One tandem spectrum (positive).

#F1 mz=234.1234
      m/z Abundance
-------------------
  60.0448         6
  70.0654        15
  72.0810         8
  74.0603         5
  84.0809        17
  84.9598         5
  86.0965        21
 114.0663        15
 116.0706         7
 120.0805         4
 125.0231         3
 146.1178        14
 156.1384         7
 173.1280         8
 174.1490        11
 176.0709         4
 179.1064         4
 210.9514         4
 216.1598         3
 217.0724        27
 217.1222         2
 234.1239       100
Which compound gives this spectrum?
Ion formula probably C12H16N3O2+. The call may need more than this one scan. RT = 1.6 min.
Peak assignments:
  m/z 60.0448 C2H6NO+
  m/z 70.0654 C4H8N+
  m/z 72.0810 C4H10N+
  m/z 74.0603 C3H8NO+
  m/z 84.0809 C5H10N+
  m/z 86.0965 C5H12N+
  m/z 114.0663 C4H8N3O+
  m/z 116.0706 C5H10NO2+
  m/z 120.0805 C8H10N+
  m/z 176.0709 C10H10NO2+
  m/z 179.1064 C11H15O2+
  m/z 234.1239 C12H16N3O2+ (precursor)

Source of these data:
Sample origin: Mus musculus
Instrument: Q Exactive
Study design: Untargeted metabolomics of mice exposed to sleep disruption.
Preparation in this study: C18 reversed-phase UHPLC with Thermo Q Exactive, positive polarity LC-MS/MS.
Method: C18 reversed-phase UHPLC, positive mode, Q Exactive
Strain: C57BL/6N
Treatment: sleep disruption (group not specified)
Title: ONR MouseStudy
